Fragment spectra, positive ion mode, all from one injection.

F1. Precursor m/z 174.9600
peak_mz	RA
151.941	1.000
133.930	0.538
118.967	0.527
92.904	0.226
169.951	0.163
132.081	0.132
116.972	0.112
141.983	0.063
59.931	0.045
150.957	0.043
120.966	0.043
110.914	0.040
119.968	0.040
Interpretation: Likely inorganic or metal-containing ion. Estimated probability 0.80. RT 8.4 min.

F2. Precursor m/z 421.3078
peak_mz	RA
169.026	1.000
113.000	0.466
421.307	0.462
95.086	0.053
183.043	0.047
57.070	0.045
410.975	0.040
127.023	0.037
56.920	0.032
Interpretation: Small ions: 95.086 C7H11+. Tentative formulas, best first: C22H46O5P+ 0.31. RT 8.1 min.

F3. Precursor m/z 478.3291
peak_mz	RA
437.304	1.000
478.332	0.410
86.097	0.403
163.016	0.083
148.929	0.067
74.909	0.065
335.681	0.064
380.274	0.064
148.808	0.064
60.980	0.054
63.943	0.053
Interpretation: A weak lead: LPC 16:0, C24H50NO7P, [M+H-H2O]+. Estimated probability 0.53. RT 8.0 min.
Peak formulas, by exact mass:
  m/z 478.332 precursor
  m/z 437.304 C22H46O6P+ (loss of C2H3N)
  m/z 163.016 C5H8O4P+
  m/z 86.097 C5H12N+

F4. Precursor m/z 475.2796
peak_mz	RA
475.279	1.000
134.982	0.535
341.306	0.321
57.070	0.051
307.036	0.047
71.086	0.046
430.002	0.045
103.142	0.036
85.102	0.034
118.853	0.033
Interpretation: [M+Na]+ of C22H45O7P; a weak lead is CCCCCCCCCCCCCCCCCC(=O)OCC(O)COP(=O)(O)OC or something close to it. Likely class: Glycerophospholipids. Estimated probability 0.52. RT 8.9 min.
Possible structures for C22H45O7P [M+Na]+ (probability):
  0.50 CCCCCCCCCCCCCCCCCC(=O)OCC(O)COP(=O)(O)OC
  0.05 CCCCCCCCCCCCCCCCCC(=O)OC(CO)COP(=O)(O)OC (in silico)
  0.45 something else
Peak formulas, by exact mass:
  m/z 475.279 precursor
  m/z 341.306 C21H41O3+
  m/z 134.982 CH5NaO4P+
  m/z 85.102 C6H13+
  m/z 71.086 C5H11+
  m/z 57.070 C4H9+

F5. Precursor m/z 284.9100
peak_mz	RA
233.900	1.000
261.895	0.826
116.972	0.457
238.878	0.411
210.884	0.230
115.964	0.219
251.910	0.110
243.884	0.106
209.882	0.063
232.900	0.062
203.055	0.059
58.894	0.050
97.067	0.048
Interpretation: Likely inorganic or metal-containing ion. Estimated probability 0.80. RT 9.1 min.

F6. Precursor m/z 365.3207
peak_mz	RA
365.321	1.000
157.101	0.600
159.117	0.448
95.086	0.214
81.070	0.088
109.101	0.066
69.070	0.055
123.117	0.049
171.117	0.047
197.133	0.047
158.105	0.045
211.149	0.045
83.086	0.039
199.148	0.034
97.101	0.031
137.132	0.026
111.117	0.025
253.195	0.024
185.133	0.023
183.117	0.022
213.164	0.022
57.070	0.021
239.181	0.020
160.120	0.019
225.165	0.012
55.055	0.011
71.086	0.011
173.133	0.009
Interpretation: Tentative composition C27H41+. Estimated probability 0.78. RT 8.6 min.
Peak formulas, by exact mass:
  m/z 365.321 precursor
  m/z 211.149 C16H19+
  m/z 199.148 C15H19+
  m/z 197.133 C15H17+
  m/z 171.117 C13H15+
  m/z 159.117 C12H15+
  m/z 157.101 C12H13+
  m/z 137.132 C10H17+
  m/z 123.117 C9H15+
  m/z 111.117 C8H15+
  m/z 109.101 C8H13+
  m/z 97.101 C7H13+
  m/z 95.086 C7H11+
  m/z 83.086 C6H11+
  m/z 81.070 C6H9+
  m/z 69.070 C5H9+

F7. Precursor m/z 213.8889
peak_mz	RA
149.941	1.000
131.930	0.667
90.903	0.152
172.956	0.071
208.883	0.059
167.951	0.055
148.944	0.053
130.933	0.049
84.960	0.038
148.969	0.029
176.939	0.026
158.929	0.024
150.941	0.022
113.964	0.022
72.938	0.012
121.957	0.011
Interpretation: Likely inorganic or metal-containing ion. Estimated probability 0.80. RT 11.9 min.

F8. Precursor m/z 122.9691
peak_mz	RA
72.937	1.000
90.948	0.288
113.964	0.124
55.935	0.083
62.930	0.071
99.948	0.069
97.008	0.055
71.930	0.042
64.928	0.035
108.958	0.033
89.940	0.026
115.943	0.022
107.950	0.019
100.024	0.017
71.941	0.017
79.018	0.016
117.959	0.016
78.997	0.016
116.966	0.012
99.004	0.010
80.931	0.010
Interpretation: Likely inorganic or metal-containing ion. Estimated probability 0.80. RT 12.2 min.

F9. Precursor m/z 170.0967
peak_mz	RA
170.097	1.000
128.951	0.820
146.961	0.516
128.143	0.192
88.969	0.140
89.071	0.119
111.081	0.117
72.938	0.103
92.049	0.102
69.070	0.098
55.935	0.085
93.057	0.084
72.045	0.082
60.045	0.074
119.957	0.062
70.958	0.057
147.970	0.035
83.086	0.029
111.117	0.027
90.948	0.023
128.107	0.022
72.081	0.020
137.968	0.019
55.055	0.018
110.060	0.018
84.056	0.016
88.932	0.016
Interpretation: The ion is C12H12N+. Much of the strong signal is not assigned to this ion. RT 11.8 min.

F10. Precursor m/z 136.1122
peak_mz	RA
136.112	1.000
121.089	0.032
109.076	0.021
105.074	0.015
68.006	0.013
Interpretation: The ion is C9H14N+. RT 11.7 min.

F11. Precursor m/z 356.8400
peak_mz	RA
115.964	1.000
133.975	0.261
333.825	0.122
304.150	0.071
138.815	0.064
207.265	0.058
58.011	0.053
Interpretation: Likely inorganic or metal-containing ion. Estimated probability 0.80. RT 7.7 min.

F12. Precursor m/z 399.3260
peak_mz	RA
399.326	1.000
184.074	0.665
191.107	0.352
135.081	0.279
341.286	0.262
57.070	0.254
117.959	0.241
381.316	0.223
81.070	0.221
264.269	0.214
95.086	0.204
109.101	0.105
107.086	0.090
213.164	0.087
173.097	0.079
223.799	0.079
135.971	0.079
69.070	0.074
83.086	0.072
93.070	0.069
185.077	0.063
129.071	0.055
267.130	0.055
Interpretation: Mass differences fit H2O to 381.316. Small ions: 135.081 C9H11O+, 109.101 C8H13+, 107.086 C8H11+, 95.086 C7H11+, 93.070 C7H9+, 83.086 C6H11+, 81.070 C6H9+, 69.070 C5H9+, 57.070 C4H9+. RT 8.6 min.

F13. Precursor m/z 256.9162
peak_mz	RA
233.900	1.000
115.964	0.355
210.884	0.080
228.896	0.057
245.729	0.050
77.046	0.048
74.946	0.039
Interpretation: Likely inorganic or metal-containing ion. Estimated probability 0.80. RT 8.3 min.

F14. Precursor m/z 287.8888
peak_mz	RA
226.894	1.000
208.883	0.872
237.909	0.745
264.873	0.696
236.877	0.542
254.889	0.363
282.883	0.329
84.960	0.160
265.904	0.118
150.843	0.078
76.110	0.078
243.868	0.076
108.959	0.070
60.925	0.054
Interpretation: Likely inorganic or metal-containing ion. Estimated probability 0.80. RT 12.1 min.

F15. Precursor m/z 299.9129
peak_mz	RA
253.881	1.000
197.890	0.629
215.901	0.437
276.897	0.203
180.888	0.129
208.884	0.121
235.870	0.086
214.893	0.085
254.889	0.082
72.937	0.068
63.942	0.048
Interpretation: Likely inorganic or metal-containing ion. Estimated probability 0.80. RT 12.5 min.

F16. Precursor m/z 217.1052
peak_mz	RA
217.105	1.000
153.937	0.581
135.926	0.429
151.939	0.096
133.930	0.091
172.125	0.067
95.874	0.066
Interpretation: Likely inorganic or metal-containing ion. Estimated probability 0.80. RT 9.2 min.

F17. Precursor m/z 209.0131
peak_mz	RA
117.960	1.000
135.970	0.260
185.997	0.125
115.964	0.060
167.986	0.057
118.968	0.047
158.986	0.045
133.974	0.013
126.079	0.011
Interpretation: Likely inorganic or metal-containing ion. Estimated probability 0.80. RT 9.3 min.

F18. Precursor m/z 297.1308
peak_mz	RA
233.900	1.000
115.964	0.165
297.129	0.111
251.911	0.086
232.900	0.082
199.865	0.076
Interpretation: Tentative composition C13H22NaO6+. This ion alone may not settle the call. Much of the strong signal is not assigned to this ion. RT 8.9 min.

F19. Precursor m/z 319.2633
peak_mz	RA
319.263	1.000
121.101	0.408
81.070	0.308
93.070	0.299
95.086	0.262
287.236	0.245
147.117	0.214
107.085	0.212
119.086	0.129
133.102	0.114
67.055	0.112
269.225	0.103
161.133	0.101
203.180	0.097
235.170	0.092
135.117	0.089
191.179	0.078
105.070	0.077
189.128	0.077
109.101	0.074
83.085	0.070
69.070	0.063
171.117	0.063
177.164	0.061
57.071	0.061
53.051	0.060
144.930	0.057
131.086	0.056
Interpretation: A weak lead: FA 20:3;O methyl ester, C21H36O3, [M+H-H2O]+. Estimated probability 0.72. RT 8.8 min.
Peak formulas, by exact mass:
  m/z 319.263 precursor
  m/z 287.236 C20H31O+ (loss of CH4O)
  m/z 235.170 C15H23O2+ (loss of C6H12)
  m/z 203.180 C15H23+
  m/z 191.179 C14H23+
  m/z 189.128 C13H17O+
  m/z 177.164 C13H21+
  m/z 171.117 C13H15+
  m/z 161.133 C12H17+
  m/z 147.117 C11H15+
  m/z 135.117 C10H15+
  m/z 133.102 C10H13+
  m/z 131.086 C10H11+
  m/z 121.101 C9H13+
  m/z 119.086 C9H11+
  m/z 109.101 C8H13+
  m/z 107.085 C8H11+
  m/z 105.070 C8H9+
  m/z 95.086 C7H11+
  m/z 93.070 C7H9+
  m/z 83.085 C6H11+
  m/z 81.070 C6H9+
  m/z 69.070 C5H9+
  m/z 67.055 C5H7+
  m/z 57.071 C4H9+

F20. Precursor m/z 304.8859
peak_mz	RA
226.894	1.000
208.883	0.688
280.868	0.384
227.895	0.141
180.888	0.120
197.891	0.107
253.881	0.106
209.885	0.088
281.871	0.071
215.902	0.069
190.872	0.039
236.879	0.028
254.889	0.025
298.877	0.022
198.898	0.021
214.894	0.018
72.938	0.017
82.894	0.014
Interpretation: Likely inorganic or metal-containing ion. Estimated probability 0.65. RT 12.1 min.

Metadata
Species: Mus musculus
MS platform: Q Exactive
Study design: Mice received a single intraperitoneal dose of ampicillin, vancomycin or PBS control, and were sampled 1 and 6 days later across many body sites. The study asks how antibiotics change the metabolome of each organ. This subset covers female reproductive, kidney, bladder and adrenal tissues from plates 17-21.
This injection: sex: female; material: bladder; extract: methanol-water (1:1); method: C18 reverse phase, positive ESI, Q Exactive
Data set: ABX 3D Mouse Plates 17-21
Tags: Antibiotics, mouse models
